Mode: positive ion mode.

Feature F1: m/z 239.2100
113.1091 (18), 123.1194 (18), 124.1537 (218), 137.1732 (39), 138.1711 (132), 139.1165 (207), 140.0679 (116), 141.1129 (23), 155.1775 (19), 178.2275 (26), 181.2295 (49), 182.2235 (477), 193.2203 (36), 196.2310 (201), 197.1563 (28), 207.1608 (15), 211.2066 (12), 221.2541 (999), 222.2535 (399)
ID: Best ion formula, uncertain: C14H27N2O+. This scan alone may not settle the call. Some main peaks are unassigned, so the spectrum may be mixed. Eluted at 25.1 min.

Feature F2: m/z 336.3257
95.0855 (219, C7H11+), 97.1011 (157, C7H13+), 109.1012 (183, C8H13+), 111.1167 (92, C8H15+), 114.0913 (105, C6H12NO+), 121.1012 (105, C9H13+), 123.1167 (170, C9H15+), 128.1069 (100, C7H14NO+), 133.1010 (64, C10H13+), 135.1167 (115, C10H15+), 137.1325 (87, C10H17+), 142.1224 (91, C8H16NO+), 147.1169 (69, C11H15+), 149.1325 (99, C11H17+), 156.1380 (67, C9H18NO+), 161.1323 (76, C12H17+), 163.1479 (56, C12H19+), 170.1537 (62, C10H20NO+), 175.1479 (72, C13H19+), 189.1634 (57), 205.1946 (61, C15H25+), 219.2107 (59, C16H27+), 221.2259 (54, C16H29+), 240.2319 (59, C15H30NO+ (C7H12 lost)), 254.2477 (53, C16H32NO+ (C6H10 lost)), 301.2887 (592, C22H37+ (H2O + NH3 lost)), 319.2994 (962, C22H39O+ (NH3 lost)), 336.3257 (999, C22H42NO+ (precursor))
ID: Tentatively the lipid FA 22:2 amide (C22H41NO, [M+H]+). Eluted at 25.1 min.

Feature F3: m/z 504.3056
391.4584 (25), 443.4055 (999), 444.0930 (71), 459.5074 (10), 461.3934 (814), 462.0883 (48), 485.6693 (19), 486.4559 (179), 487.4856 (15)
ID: Best ion formula, uncertain: C23H48NNaO7P+. This scan alone may not settle the call. Some main peaks are unassigned, so the spectrum may be mixed. Eluted at 25.2 min.

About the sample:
Species: Homo sapiens
Acquired on: LTQ Orbitrap Velos
Method: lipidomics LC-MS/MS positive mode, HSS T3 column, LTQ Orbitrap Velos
Treatment: icMERS-CoV infection
Time: 0 h
Material: primary human airway epithelial cells
Study: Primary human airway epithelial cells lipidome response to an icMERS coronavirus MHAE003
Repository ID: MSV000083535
